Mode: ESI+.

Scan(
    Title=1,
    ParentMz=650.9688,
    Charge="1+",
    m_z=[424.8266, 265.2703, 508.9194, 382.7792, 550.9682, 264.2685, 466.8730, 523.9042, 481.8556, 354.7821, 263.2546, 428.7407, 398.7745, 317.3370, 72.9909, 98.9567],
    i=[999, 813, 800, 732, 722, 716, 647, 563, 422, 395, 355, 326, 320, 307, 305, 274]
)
Reads as inorganic or metal-containing ion. Eluted at 1990 s.

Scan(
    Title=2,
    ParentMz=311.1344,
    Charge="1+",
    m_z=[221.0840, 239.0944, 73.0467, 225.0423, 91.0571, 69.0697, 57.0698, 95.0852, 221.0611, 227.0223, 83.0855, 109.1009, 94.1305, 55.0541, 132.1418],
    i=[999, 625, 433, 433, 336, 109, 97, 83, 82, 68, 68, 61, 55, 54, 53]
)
Reads as siloxane background ion. Eluted at 1995 s.

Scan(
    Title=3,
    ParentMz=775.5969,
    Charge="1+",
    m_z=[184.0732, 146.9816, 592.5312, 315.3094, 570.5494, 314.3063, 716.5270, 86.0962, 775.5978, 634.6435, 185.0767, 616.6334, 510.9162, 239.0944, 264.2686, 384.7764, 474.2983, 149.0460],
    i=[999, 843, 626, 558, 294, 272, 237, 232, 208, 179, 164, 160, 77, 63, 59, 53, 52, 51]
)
A weak lead: PC 34:2, C42H80NO8P, [M+NH4]+. Eluted at 1992 s.

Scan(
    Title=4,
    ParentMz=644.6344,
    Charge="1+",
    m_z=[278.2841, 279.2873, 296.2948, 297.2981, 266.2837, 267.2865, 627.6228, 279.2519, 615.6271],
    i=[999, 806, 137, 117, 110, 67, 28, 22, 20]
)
A weak lead: Cer 43:2;O2, C43H83NO3, [M+H-H2O]+. Eluted at 2013 s.
Annotated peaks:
  296.2948 C19H38NO+
  278.2841 C19H36N+
  266.2837 C18H36N+

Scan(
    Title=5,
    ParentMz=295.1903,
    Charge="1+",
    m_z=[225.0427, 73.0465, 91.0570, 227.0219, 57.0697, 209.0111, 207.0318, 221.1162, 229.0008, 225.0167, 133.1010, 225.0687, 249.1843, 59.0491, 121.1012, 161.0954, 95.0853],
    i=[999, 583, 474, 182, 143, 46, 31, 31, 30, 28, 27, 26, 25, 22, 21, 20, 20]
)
Reads as siloxane background ion. Eluted at 1999 s.

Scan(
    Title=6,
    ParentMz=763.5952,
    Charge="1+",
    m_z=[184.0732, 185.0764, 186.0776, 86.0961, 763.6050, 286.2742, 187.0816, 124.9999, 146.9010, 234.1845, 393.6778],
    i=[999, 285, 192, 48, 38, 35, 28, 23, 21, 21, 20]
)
Ion formula probably C41H84N2O8P+. Eluted at 2002 s.
Annotated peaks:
  184.0732 C5H15NO4P+
  86.0961 C5H12N+

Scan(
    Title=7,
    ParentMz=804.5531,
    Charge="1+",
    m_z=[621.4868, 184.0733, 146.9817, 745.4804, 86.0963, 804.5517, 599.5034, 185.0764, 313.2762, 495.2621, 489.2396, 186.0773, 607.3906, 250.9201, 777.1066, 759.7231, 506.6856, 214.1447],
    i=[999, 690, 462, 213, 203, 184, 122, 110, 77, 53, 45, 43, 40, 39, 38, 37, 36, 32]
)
Ion formula probably C44H80NNaO8P+. Eluted at 1994 s.
Annotated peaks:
  804.5517 C44H80NNaO8P+ (precursor)
  621.4868 C41H65O4+ (C3H15NNaO4P lost)
  599.5034 C39H67O4+
  146.9817 C2H5NaO4P+
  86.0963 C5H12N+

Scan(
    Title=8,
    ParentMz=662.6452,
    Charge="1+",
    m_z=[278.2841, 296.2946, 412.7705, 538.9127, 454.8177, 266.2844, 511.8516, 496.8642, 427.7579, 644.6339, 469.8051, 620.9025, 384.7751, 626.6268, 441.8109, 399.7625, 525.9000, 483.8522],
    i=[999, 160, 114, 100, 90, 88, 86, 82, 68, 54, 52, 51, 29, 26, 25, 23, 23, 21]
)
A weak lead: Cer 43:2;O2, C43H83NO3, [M+H]+. Eluted at 2011 s.
Annotated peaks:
  644.6339 C43H82NO2+ (H2O lost)
  296.2946 C19H38NO+
  278.2841 C19H36N+
  266.2844 C18H36N+

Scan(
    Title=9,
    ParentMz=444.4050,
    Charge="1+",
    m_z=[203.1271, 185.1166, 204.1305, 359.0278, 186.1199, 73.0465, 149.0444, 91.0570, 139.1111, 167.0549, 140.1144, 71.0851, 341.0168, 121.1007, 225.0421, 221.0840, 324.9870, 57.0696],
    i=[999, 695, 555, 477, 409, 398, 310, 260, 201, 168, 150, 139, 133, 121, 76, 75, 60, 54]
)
Likely formula C26H50O4 ([M+NH4]+, ion C26H54NO4+). Some main peaks are unassigned, so the spectrum may be mixed. Eluted at 2001 s.

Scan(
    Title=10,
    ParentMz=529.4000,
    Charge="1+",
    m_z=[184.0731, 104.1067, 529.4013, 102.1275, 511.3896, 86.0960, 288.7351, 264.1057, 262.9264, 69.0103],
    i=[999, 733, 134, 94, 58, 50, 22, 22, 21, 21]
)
Formula candidates: C32H53N2O4+, score 0.88. Under C32H53N2O4+: main product ions: 511.3896 C32H51N2O3+, 104.1067 C5H14NO+, 102.1275 C6H16N+, 86.0960 C5H12N+. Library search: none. Eluted at 2003 s.

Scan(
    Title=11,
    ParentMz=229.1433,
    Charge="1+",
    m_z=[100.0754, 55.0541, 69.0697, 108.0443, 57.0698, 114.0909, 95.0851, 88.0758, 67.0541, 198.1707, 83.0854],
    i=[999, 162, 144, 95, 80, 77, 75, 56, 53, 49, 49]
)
Ion formula probably C12H21O4+. This ion alone may not settle the call. Some main peaks are unassigned, so the spectrum may be mixed. Eluted at 2014 s.

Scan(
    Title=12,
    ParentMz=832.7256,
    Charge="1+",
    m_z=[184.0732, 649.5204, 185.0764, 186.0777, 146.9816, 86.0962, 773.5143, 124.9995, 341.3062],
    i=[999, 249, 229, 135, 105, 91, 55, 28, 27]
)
Likely the lipid SM 42:1;O2 (C47H95N2O6P, [M+NH4]+). This ion alone may not settle the call. Eluted at 2002 s.
Annotated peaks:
  184.0732 C5H15NO4P+
  86.0962 C5H12N+

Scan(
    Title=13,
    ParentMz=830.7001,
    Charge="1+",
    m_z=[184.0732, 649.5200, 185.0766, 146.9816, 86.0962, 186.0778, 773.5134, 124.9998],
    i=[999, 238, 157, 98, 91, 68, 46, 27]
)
Likely the lipid PC O-40:1 (C48H96NO7P, [M+H]+). Eluted at 2017 s.
Annotated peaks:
  184.0732 C5H15NO4P+
  86.0962 C5H12N+

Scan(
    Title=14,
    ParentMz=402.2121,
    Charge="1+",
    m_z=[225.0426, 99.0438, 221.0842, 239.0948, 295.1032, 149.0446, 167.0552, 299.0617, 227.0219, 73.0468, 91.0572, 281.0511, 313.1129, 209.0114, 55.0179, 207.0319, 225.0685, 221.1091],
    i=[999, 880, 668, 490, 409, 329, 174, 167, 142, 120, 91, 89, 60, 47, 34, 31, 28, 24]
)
Reads as siloxane background ion. Eluted at 1992 s.

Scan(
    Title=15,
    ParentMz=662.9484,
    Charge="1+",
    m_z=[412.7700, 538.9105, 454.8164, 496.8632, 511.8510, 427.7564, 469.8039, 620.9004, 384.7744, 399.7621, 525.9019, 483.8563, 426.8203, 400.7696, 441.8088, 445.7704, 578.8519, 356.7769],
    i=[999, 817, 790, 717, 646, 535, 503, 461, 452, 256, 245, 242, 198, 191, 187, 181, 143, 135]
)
Reads as inorganic or metal-containing ion. Eluted at 1992 s.

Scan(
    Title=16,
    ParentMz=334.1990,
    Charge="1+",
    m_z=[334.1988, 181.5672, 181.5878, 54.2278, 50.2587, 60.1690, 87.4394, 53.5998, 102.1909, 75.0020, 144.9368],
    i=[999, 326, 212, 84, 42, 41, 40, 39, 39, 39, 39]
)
Ion formula probably C17H29NNaO4+. This ion alone may not settle the call. Eluted at 2001 s.

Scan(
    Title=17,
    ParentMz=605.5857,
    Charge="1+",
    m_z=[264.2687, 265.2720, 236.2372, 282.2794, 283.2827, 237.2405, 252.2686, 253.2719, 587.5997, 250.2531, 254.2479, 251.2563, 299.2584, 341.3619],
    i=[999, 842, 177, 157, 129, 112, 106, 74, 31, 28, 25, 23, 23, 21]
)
Ion formula probably C40H77O3+. This ion alone may not settle the call. Some main peaks are unassigned, so the spectrum may be mixed. Eluted at 1988 s.

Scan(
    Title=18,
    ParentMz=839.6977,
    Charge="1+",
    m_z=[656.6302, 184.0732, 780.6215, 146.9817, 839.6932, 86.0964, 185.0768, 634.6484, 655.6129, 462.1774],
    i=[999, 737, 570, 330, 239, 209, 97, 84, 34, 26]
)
Likely formula C47H97N2O6P ([M+Na]+, ion C47H97N2NaO6P+). Eluted at 2014 s.
Annotated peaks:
  839.6932 C47H97N2NaO6P+ (precursor)
  780.6215 C44H88NNaO6P+ (C3H9N lost)
  634.6484 C42H84NO2+
  146.9817 C2H5NaO4P+
  86.0964 C5H12N+

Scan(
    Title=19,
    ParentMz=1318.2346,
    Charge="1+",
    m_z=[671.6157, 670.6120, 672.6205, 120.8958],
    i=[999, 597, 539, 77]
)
Ion formula C84H162N2NaO6+; adduct and structure open. This ion alone may not settle the call. Some main peaks are unassigned, so the spectrum may be mixed. Eluted at 1998 s.

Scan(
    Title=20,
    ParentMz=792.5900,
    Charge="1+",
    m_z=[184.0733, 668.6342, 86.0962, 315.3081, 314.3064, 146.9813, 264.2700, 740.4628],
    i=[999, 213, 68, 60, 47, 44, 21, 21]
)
Likely formula C46H82NO7P ([M+H]+, ion C46H83NO7P+). Likely class: Glycerophospholipids. Eluted at 2005 s.
Annotated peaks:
  668.6342 C45H82NO2+ (CHO5P lost)
  184.0733 C5H15NO4P+
  86.0962 C5H12N+

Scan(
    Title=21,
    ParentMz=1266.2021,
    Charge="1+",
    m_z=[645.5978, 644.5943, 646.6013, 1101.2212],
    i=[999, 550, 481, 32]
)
Ion formula C80H158N2NaO6+; adduct and structure open. This ion alone may not settle the call. Some main peaks are unassigned, so the spectrum may be mixed. Eluted at 1989 s.

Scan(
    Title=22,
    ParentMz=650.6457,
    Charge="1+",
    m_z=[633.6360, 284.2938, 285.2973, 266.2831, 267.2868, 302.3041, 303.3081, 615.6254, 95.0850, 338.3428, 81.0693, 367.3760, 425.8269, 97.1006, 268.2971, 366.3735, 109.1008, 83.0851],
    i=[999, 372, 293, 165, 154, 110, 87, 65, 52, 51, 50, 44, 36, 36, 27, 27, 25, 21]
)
Ion formula C42H84NO3+; adduct and structure open. Eluted at 2020 s.

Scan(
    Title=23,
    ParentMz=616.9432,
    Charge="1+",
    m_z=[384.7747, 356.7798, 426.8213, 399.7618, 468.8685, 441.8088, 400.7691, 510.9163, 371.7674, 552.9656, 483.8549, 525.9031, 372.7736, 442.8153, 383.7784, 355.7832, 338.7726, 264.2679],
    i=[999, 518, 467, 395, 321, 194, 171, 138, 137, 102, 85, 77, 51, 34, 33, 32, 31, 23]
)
Reads as inorganic or metal-containing ion. Eluted at 1992 s.

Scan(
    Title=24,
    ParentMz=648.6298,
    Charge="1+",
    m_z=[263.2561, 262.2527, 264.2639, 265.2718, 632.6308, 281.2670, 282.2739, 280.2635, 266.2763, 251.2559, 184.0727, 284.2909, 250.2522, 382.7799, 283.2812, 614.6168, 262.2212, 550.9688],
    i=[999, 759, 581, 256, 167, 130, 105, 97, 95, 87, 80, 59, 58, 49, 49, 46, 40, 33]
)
Ion formula C42H82NO3+; adduct and structure open. Some main peaks are unassigned, so the spectrum may be mixed. Eluted at 1994 s.

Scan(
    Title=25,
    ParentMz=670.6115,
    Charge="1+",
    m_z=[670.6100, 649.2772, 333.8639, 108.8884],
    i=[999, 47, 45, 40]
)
Ion formula C42H81NNaO3+; adduct and structure open. This ion alone may not settle the call. Eluted at 2019 s.

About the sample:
Organism or sample type: Homo sapiens
MS platform: Orbitrap Eclipse
Preparation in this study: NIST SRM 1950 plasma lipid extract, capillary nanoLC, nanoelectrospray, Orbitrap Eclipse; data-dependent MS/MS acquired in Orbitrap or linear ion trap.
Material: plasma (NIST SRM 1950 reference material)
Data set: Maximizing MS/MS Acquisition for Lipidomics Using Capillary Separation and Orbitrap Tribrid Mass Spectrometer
